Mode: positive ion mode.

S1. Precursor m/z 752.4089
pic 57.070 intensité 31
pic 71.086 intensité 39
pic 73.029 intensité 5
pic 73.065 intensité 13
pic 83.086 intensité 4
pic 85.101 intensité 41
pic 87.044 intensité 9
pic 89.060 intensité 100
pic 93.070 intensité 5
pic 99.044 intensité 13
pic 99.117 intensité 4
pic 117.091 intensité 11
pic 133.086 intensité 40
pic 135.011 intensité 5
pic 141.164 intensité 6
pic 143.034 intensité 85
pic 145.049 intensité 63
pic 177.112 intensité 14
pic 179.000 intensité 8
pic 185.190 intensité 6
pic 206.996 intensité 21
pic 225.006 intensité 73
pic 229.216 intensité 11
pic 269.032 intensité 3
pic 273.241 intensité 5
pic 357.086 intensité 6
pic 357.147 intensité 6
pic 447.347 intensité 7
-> Fragments with one fitting formula: 145.049 C6H9O4+, 143.034 C6H7O4+, 141.164 C10H21+, 117.091 C6H13O2+, 99.044 C5H7O2+, 93.070 C7H9+, 89.060 C4H9O2+, 87.044 C4H7O2+, 85.101 C6H13+, 73.065 C4H9O+, 73.029 C3H5O2+, 71.086 C5H11+, 57.070 C4H9+. Possible markers: 89.060 (polyethylene glycol unit). It comes off at 328 s.

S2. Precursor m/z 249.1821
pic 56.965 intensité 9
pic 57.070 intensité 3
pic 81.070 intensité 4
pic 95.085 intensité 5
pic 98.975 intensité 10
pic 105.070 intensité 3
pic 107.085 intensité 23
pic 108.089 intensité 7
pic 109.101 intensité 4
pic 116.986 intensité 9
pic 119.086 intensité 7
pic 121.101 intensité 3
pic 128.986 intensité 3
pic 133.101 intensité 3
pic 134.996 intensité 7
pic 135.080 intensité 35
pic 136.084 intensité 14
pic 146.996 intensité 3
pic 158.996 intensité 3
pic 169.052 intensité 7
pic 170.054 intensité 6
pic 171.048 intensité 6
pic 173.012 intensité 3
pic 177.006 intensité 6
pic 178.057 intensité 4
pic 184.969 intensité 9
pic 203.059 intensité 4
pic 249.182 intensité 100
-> Composition C14H26NaO2+; not identified further. Another ion of the same compound would help confirm this. It comes off at 329 s.

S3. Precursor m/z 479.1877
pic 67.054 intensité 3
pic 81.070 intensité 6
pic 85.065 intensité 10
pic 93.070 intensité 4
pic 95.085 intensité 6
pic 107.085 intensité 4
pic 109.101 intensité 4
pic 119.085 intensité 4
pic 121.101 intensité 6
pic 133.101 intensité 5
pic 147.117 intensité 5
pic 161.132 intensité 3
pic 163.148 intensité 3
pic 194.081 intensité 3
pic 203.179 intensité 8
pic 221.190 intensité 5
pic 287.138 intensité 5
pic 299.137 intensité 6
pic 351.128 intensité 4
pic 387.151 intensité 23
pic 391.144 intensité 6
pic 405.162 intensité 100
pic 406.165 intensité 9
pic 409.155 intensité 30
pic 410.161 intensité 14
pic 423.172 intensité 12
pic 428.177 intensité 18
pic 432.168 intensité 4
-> Fragments with one fitting formula: 147.117 C11H15+, 121.101 C9H13+, 95.085 C7H11+, 85.065 C5H9O+, 81.070 C6H9+. It comes off at 330 s.

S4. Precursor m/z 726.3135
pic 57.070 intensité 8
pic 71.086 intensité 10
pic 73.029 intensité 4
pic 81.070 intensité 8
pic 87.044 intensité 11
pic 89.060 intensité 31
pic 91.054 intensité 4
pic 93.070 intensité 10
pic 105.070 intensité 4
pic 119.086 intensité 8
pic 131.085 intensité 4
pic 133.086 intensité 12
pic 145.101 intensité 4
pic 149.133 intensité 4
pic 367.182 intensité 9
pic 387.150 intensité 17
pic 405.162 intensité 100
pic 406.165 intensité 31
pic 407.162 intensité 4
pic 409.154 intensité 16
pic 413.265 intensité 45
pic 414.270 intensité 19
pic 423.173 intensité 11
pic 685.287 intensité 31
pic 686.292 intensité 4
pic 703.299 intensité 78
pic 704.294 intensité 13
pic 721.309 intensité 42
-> Fragments with one fitting formula: 119.086 C9H11+, 93.070 C7H9+, 89.060 C4H9O2+, 87.044 C4H7O2+, 81.070 C6H9+, 71.086 C5H11+, 57.070 C4H9+. Possible markers: 89.060 (polyethylene glycol unit). It comes off at 331 s.

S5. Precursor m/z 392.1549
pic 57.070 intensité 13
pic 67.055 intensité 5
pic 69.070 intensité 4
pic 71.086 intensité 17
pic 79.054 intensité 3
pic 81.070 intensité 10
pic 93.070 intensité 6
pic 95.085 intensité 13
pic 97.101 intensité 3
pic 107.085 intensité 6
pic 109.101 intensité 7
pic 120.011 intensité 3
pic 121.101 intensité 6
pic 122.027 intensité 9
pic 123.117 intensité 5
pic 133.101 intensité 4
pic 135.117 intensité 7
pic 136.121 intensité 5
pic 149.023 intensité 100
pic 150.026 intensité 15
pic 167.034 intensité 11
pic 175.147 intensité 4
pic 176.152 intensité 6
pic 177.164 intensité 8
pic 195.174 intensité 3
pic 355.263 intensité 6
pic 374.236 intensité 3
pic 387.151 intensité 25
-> Ranked ion formulas (unconfirmed): C16H26NO10+ 0.64. Top candidate: [M+NH4]+ of C16H22O10. If C16H26NO10+: peaks explained: 177.164 C13H21+, 167.034 C8H7O4+, 149.023 C8H5O3+, 135.117 C10H15+, 123.117 C9H15+, 121.101 C9H13+, 109.101 C8H13+, 107.085 C8H11+, 95.085 C7H11+, 93.070 C7H9+, 81.070 C6H9+, 71.086 C5H11+, 67.055 C5H7+, 57.070 C4H9+. It comes off at 331 s.

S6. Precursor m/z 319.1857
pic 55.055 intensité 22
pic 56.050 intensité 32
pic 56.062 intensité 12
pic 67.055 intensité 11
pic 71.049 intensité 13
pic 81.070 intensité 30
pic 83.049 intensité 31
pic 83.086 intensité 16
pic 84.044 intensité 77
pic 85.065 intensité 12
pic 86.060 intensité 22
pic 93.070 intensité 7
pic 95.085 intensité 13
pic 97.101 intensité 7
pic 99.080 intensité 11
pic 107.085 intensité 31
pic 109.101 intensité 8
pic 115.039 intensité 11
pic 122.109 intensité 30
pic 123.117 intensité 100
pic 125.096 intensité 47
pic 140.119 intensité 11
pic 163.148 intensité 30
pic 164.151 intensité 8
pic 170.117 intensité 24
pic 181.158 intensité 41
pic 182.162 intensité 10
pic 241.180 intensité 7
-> C14H27N2O6+; most likely C14H23NO6 as [M+NH4]+. No structure assigned. Another ion of the same compound would help confirm this. (p = 0.90). It comes off at 332 s.
Annotated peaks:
- 55.055 = C4H7+
- 56.050 = C3H6N+
- 67.055 = C5H7+
- 71.049 = C4H7O+
- 81.070 = C6H9+
- 83.049 = C5H7O+
- 83.086 = C6H11+
- 84.044 = C4H6NO+
- 85.065 = C5H9O+
- 86.060 = C4H8NO+
- 93.070 = C7H9+
- 95.085 = C7H11+
- 97.101 = C7H13+
- 99.080 = C6H11O+
- 107.085 = C8H11+
- 109.101 = C8H13+
- 115.039 = C5H7O3+
- 123.117 = C9H15+
- 125.096 = C8H13O+
- 163.148 = C12H19+
- 170.117 = C9H16NO2+
- 181.158 = C12H21O+

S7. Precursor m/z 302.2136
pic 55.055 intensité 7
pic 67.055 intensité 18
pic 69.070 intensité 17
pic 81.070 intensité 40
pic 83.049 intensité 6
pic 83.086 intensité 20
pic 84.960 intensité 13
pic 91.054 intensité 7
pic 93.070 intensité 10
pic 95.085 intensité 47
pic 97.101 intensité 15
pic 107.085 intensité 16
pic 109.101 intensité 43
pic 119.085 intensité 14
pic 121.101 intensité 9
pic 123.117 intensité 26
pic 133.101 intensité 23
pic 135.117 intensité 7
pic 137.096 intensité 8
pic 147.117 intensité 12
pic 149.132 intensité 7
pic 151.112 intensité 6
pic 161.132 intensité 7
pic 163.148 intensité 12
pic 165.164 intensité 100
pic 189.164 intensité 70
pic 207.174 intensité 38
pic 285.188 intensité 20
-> Tentative composition C16H32NO2S+. (p = 0.81). It comes off at 334 s.
Annotated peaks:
- 55.055 = C4H7+
- 67.055 = C5H7+
- 69.070 = C5H9+
- 81.070 = C6H9+
- 83.049 = C5H7O+
- 83.086 = C6H11+
- 91.054 = C7H7+
- 93.070 = C7H9+
- 95.085 = C7H11+
- 97.101 = C7H13+
- 107.085 = C8H11+
- 109.101 = C8H13+
- 119.085 = C9H11+
- 121.101 = C9H13+
- 123.117 = C9H15+
- 135.117 = C10H15+
- 137.096 = C9H13O+
- 147.117 = C11H15+
- 149.132 = C11H17+
- 151.112 = C10H15O+
- 161.132 = C12H17+
- 163.148 = C12H19+
- 165.164 = C12H21+
- 189.164 = C14H21+
- 207.174 = C14H23O+ (loss of C2H9NOS)
- 285.188 = C16H29O2S+ (loss of NH3)

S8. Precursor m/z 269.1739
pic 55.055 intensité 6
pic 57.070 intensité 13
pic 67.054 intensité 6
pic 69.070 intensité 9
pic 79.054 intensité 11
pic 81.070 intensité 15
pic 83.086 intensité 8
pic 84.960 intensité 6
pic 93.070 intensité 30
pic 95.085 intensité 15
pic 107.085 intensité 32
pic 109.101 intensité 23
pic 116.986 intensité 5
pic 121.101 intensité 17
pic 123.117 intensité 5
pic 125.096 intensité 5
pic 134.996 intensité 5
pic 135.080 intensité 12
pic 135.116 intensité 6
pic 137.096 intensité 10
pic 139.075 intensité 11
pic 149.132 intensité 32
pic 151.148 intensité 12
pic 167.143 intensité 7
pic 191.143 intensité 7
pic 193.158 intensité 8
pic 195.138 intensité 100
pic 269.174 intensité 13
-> C15H25O4+; most likely C15H24O4 as [M+H]+. No structure assigned. (p = 0.75). It comes off at 334 s.
Annotated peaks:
- 55.055 = C4H7+
- 57.070 = C4H9+
- 67.054 = C5H7+
- 69.070 = C5H9+
- 79.054 = C6H7+
- 81.070 = C6H9+
- 83.086 = C6H11+
- 93.070 = C7H9+
- 95.085 = C7H11+
- 107.085 = C8H11+
- 109.101 = C8H13+
- 121.101 = C9H13+
- 123.117 = C9H15+
- 125.096 = C8H13O+
- 135.080 = C9H11O+
- 135.116 = C10H15+
- 137.096 = C9H13O+
- 139.075 = C8H11O2+
- 149.132 = C11H17+
- 151.148 = C11H19+
- 167.143 = C11H19O+
- 191.143 = C13H19O+ (loss of C2H6O3)
- 193.158 = C13H21O+ (loss of C2H4O3)
- 195.138 = C12H19O2+ (loss of C3H6O2)
- 269.174 = precursor

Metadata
Organism: Homo sapiens
MS platform: Q Exactive
Study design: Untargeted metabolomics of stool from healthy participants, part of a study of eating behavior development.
Run details: clinical group: healthy; method: C18 RP-UHPLC, Q Exactive, positive mode; extract: ethanol-water (9:1); material: stool
Data set: SEED Group - Eating behavior development in infants
MassIVE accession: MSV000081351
